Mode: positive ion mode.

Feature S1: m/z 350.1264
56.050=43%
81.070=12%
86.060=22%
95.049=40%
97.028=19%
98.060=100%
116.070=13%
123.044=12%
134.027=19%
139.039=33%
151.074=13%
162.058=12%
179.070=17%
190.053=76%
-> By mass alone: 139.039 C7H7O3+, 123.044 C7H7O2+, 116.070 C5H10NO2+, 98.060 C5H8NO+, 97.028 C5H5O2+, 95.049 C6H7O+, 86.060 C4H8NO+, 81.070 C6H9+, 56.050 C3H6N+. Formula candidates: C14H24NO7S+ (85% of fragment height). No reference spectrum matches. Observed at 0.7 min.

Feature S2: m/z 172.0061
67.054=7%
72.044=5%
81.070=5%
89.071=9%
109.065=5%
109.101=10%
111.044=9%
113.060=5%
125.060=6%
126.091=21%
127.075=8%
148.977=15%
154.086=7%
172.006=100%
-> No formula scored well. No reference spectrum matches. Observed at 1.3 min.

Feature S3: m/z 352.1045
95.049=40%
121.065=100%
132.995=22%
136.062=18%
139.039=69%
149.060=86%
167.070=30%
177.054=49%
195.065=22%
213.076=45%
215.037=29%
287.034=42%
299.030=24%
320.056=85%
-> Probably not a sample metabolite as such: calcium adduct ion, CaC15H22NO6+. Confidence 0.52. Observed at 1.3 min.

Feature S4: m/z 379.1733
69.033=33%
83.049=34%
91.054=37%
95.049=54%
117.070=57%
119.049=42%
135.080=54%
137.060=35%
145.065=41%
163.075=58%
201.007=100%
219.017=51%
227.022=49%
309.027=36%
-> The ion is C20H27O7+. Confidence 0.97. Observed at 1.4 min.
Annotated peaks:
  163.075 C10H11O2+
  145.065 C10H9O+
  137.060 C8H9O2+
  135.080 C9H11O+
  119.049 C8H7O+
  117.070 C9H9+
  95.049 C6H7O+
  91.054 C7H7+
  83.049 C5H7O+
  69.033 C4H5O+

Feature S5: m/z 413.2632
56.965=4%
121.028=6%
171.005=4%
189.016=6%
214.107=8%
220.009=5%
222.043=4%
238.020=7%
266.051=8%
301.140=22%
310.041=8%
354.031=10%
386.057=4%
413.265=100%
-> No formula scored well. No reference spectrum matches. Observed at 2.0 min.

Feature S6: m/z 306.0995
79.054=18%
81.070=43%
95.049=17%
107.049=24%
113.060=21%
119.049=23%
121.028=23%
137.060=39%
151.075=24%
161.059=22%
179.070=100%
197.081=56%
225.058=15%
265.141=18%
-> Ion C12H20NO6S+, likely [M+NH4]+ of C12H16O6S; structure open. Confidence 0.86. Observed at 2.2 min.
Annotated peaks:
  225.058 C11H13O3S+
  197.081 C10H13O4+
  179.070 C10H11O3+
  161.059 C10H9O2+
  151.075 C9H11O2+
  137.060 C8H9O2+
  121.028 C7H5O2+
  119.049 C8H7O+
  113.060 C6H9O2+
  107.049 C7H7O+
  95.049 C6H7O+
  81.070 C6H9+
  79.054 C6H7+

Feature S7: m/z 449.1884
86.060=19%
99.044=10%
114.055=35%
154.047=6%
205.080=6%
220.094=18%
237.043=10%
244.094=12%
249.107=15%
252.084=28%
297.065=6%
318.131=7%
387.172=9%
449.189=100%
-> By mass alone: 114.055 C5H8NO2+, 99.044 C5H7O2+, 86.060 C4H8NO+. No formula scored well. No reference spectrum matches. Observed at 2.7 min.

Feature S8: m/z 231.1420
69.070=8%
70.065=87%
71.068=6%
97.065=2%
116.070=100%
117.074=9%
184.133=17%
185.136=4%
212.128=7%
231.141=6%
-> Ion C11H20NO4+, likely [M+H]+ of C11H19NO4; structure open. Likely class: Carboxylic acids and derivatives. The selected precursor is its M+1 isotope peak. Confidence 0.92. Observed at 3.3 min.

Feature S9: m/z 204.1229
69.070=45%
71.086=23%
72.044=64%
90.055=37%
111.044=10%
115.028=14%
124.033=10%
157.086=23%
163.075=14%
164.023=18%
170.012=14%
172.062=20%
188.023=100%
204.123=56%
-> Best ion formula, uncertain: C9H18NO4+. Another ion of the same compound would help confirm this. Confidence 0.80. Observed at 3.4 min.
Annotated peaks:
  204.123 C9H18NO4+ precursor
  157.086 C8H13O3+
  111.044 C6H7O2+
  71.086 C5H11+
  69.070 C5H9+

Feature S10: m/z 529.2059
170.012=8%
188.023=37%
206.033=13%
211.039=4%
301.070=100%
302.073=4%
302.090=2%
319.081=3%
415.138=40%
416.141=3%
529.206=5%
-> Ion C28H33O10+, likely [2M+H]+ of C14H16O5; structure open. Another ion of the same compound would help confirm this. Confidence 0.76. Observed at 3.4 min.
Annotated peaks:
  529.206 C28H33O10+ precursor
  415.138 C22H23O8+
  301.070 C16H13O6+

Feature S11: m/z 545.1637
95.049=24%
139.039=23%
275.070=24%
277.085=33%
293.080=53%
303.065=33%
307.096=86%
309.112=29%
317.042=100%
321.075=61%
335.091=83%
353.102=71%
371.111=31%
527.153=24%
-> Ion C27H29O12+, likely [M+H]+ of C27H28O12; structure open. Confidence 0.95. Observed at 3.4 min.
Annotated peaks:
  527.153 C27H27O11+
  371.111 C20H19O7+
  353.102 C20H17O6+
  335.091 C20H15O5+
  321.075 C19H13O5+
  309.112 C19H17O4+
  307.096 C19H15O4+
  303.065 C19H11O4+
  293.080 C18H13O4+
  277.085 C18H13O3+
  275.070 C18H11O3+
  139.039 C7H7O3+
  95.049 C6H7O+

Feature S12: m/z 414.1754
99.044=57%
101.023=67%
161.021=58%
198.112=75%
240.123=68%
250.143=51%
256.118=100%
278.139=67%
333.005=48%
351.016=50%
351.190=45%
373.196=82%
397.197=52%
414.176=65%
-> Ion C19H28NO9+, likely [M+H]+ of C19H27NO9; structure open. A better scan would help confirm this. Confidence 0.87. Observed at 3.5 min.
Annotated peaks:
  414.176 C19H28NO9+ precursor
  278.139 C15H20NO4+
  256.118 C12H18NO5+
  250.143 C14H20NO3+
  240.123 C12H18NO4+
  198.112 C10H16NO3+
  101.023 C4H5O3+
  99.044 C5H7O2+

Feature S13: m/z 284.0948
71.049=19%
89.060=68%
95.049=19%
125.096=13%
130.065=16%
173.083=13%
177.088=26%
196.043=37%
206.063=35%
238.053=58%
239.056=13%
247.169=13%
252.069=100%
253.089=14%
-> Neutral losses: CH4O to 252.069, C2H6O to 238.053. Formula candidates: C13H18NO4S+ (87% of fragment height). If right, neutral C13H17NO4S, [M+H]+. Under C13H18NO4S+: assigned ions: 252.069 C12H14NO3S+, 238.053 C11H12NO3S+, 206.063 C11H12NOS+, 196.043 C9H10NO2S+, 130.065 C9H8N+, 125.096 C8H13O+, 95.049 C6H7O+, 89.060 C4H9O2+, 71.049 C4H7O+. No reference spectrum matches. Observed at 3.6 min.

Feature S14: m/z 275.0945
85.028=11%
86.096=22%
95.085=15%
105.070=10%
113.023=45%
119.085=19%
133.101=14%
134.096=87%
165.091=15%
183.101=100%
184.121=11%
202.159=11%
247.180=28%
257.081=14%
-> By mass alone: 134.096 C9H12N+, 133.101 C10H13+, 119.085 C9H11+, 113.023 C5H5O3+, 105.070 C8H9+, 95.085 C7H11+, 85.028 C4H5O2+. No formula scored well. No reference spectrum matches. Observed at 4.1 min.

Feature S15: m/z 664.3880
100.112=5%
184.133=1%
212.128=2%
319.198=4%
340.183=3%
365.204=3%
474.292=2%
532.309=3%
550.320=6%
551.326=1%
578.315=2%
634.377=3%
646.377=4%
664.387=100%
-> Best ion formula, uncertain: C31H55N5NaO9+. Likely class: Peptidomimetics. Confidence 0.83. Observed at 4.3 min.
Annotated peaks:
  664.387 C31H55N5NaO9+ precursor
  646.377 C31H53N5NaO8+
  634.377 C30H53N5NaO8+
  578.315 C26H45N5NaO8+
  550.320 C25H45N5NaO7+
  532.309 C25H43N5NaO6+
  365.204 C17H30N2NaO5+
  319.198 C16H28N2NaO3+
  212.128 C11H18NO3+
  184.133 C10H18NO2+
  100.112 C6H14N+
Ranked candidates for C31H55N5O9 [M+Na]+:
  Stephensiolide D, CCCCCCCCCC(=O)NC1C(=O)NC(CO)C(=O)NC(CO)C(=O)NC(C(C)C)C(=O)NC(C(C)CC)C(=O)OC1C (0.08)
  CCCCCCC1OC(=O)CN=C(O)C(C(C)O)N=C(O)C(CO)N=C(O)C(C(C)C)N=C(O)C(CC(C)C)N(C)C(=O)C1C (0.04)
  not listed (0.88)

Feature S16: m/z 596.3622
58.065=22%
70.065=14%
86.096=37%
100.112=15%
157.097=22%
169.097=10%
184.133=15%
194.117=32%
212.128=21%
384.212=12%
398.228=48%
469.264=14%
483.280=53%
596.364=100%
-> [M+H]+ of C29H49N5O8; probably Destruxin F, CCC(C)C1NC(=O)C2CCCN2C(=O)C(CC(C)O)OC(=O)CCNC(=O)C(C)N(C)C(=O)C(C(C)C)N(C)C1=O or a near isomer. Likely class: Peptidomimetics. Confidence 0.78. Observed at 4.6 min.
Annotated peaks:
  596.364 C29H50N5O8+ precursor
  483.280 C23H39N4O7+
  469.264 C22H37N4O7+
  398.228 C19H32N3O6+
  384.212 C18H30N3O6+
  212.128 C11H18NO3+
  194.117 C11H16NO2+
  184.133 C10H18NO2+
  169.097 C8H13N2O2+
  157.097 C7H13N2O2+
  100.112 C6H14N+
  86.096 C5H12N+
  70.065 C4H8N+
  58.065 C3H8N+

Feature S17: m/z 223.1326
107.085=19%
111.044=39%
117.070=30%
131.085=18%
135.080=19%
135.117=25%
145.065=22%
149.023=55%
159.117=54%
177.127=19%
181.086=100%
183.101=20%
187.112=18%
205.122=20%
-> Ion C13H19O3+, likely [M+H]+ of C13H18O3; structure open. Confidence 0.74. Observed at 4.7 min.
Annotated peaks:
  205.122 C13H17O2+
  187.112 C13H15O+
  183.101 C10H15O3+
  181.086 C10H13O3+
  177.127 C12H17O+
  159.117 C12H15+
  145.065 C10H9O+
  135.117 C10H15+
  135.080 C9H11O+
  131.085 C10H11+
  117.070 C9H9+
  111.044 C6H7O2+
  107.085 C8H11+

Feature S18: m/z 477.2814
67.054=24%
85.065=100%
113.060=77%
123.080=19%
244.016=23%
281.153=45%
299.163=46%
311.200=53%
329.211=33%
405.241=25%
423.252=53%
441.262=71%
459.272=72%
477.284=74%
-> Ion C27H41O7+, likely [M+H]+ of C27H40O7; structure open. Confidence 0.78. Observed at 4.9 min.
Annotated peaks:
  477.284 C27H41O7+ precursor
  441.262 C27H37O5+
  423.252 C27H35O4+
  405.241 C27H33O3+
  329.211 C21H29O3+
  311.200 C21H27O2+
  299.163 C19H23O3+
  123.080 C8H11O+
  113.060 C6H9O2+
  85.065 C5H9O+
  67.054 C5H7+

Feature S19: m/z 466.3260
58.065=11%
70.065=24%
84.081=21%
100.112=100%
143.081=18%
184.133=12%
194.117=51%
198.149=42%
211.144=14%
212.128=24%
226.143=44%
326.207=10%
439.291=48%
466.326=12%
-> By mass alone: 143.081 C6H11N2O2+, 100.112 C6H14N+, 84.081 C5H10N+, 70.065 C4H8N+, 58.065 C3H8N+. Commonly read as 84.081 (lysine or pipecolate immonium), 70.065 (proline immonium), though other structures fit. No formula scored well. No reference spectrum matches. Observed at 5.1 min.

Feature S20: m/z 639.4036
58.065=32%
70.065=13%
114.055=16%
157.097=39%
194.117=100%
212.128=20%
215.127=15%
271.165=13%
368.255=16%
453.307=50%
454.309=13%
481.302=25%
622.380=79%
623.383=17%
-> By mass alone: 157.097 C7H13N2O2+, 114.055 C5H8NO2+, 70.065 C4H8N+, 58.065 C3H8N+. Formula candidates: C29H56N6NaO8+ (92% of fragment height). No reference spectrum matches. Observed at 5.3 min.

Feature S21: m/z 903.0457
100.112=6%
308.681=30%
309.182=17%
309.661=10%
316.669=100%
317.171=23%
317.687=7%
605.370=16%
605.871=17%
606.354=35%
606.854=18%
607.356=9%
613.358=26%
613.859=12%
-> By mass alone: 100.112 C6H14N+. No formula scored well. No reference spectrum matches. Observed at 5.6 min.

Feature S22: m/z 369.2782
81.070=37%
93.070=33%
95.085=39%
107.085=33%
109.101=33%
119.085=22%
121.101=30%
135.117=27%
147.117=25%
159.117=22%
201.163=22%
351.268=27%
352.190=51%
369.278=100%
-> The ion is C25H37O2+. Likely class: Prenol lipids. Confidence 1.00. Observed at 6.1 min.
Annotated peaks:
  369.278 C25H37O2+ precursor
  351.268 C25H35O+
  201.163 C15H21+
  159.117 C12H15+
  147.117 C11H15+
  135.117 C10H15+
  121.101 C9H13+
  119.085 C9H11+
  109.101 C8H13+
  107.085 C8H11+
  95.085 C7H11+
  93.070 C7H9+
  81.070 C6H9+

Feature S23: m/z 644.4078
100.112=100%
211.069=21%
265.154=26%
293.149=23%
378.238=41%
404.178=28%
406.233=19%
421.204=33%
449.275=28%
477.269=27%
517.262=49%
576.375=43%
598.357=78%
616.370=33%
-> By mass alone: 100.112 C6H14N+. No formula scored well. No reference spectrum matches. Observed at 6.3 min.

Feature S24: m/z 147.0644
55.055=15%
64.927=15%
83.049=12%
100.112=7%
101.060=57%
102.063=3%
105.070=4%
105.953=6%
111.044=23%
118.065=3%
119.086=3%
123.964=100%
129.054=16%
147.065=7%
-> The ion is C6H11O4+. May be an in-source fragment. Confidence 1.00. Observed at 9.3 min.
Annotated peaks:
  147.065 C6H11O4+ precursor
  129.054 C6H9O3+
  111.044 C6H7O2+
  101.060 C5H9O2+
  83.049 C5H7O+
  55.055 C4H7+

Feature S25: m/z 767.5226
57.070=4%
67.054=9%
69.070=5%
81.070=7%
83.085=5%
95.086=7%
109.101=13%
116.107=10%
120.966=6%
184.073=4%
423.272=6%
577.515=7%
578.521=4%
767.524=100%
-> By mass alone: 116.107 C6H14NO+, 109.101 C8H13+, 95.086 C7H11+, 83.085 C6H11+, 81.070 C6H9+, 69.070 C5H9+, 67.054 C5H7+, 57.070 C4H9+. No formula scored well. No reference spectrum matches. Observed at 9.4 min.

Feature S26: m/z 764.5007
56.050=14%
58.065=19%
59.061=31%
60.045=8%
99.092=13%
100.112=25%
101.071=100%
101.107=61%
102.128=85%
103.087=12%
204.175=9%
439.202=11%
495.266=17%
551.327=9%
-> By mass alone: 103.087 C4H11N2O+, 102.128 C6H16N+, 101.107 C5H13N2+, 101.071 C4H9N2O+, 100.112 C6H14N+, 99.092 C5H11N2+, 60.045 C2H6NO+, 59.061 C2H7N2+, 58.065 C3H8N+, 56.050 C3H6N+. No formula scored well. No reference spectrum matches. Observed at 11.3 min.

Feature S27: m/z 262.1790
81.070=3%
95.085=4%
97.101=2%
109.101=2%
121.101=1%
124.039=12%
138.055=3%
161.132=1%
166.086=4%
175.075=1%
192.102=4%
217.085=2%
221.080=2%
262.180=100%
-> Ion C16H24NO2+, likely [M+H]+ of C16H23NO2; structure open. Confidence 0.88. Observed at 11.9 min.
Annotated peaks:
  262.180 C16H24NO2+ precursor
  192.102 C11H14NO2+
  175.075 C11H11O2+
  166.086 C9H12NO2+
  161.132 C12H17+
  138.055 C7H8NO2+
  124.039 C6H6NO2+
  121.101 C9H13+
  109.101 C8H13+
  97.101 C7H13+
  95.085 C7H11+
  81.070 C6H9+
Ranked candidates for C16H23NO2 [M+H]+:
  deoxy-PF1140, CC1CC(C)C2c3c(ccnc3O)OC(C)C2(C)C1 (0.04)
  C=CC1(C)CC(C)CC(C)C1c1c(O)cc[nH]c1=O (0.04)
  CCC1CC(CC)C2C3CC(c4c(O)[nH]c(O)c43)C12 (0.03)
  not listed (0.89)

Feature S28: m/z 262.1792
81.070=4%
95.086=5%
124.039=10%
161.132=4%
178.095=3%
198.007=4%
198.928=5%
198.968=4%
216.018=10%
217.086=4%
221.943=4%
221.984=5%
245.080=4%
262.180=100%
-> Ion C16H24NO2+, likely [M+H]+ of C16H23NO2; structure open. A better scan would help confirm this. Confidence 0.84. Observed at 12.5 min.
Annotated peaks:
  262.180 C16H24NO2+ precursor
  161.132 C12H17+
  124.039 C6H6NO2+
  95.086 C7H11+
  81.070 C6H9+
Ranked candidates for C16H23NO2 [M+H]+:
  deoxy-PF1140, CC1CC(C)C2c3c(ccnc3O)OC(C)C2(C)C1 (0.07)
  C=CC1(C)CC(C)CC(C)C1c1c(O)cc[nH]c1=O (0.06)
  CCC1CC(CC)C2C3CC(c4c(O)[nH]c(O)c43)C12 (0.03)
  not listed (0.84)

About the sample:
Organism or sample type: Alternaria
Instrument: Q Exactive
Sample metadata: extract: ethyl acetate; time: 3 weeks; method: C18 reverse phase, positive ESI, Q Exactive; material: fungal culture extract
Study: Chemical and Genetic Fungal Diversity
Keywords: LCMS, ALTERNARIA
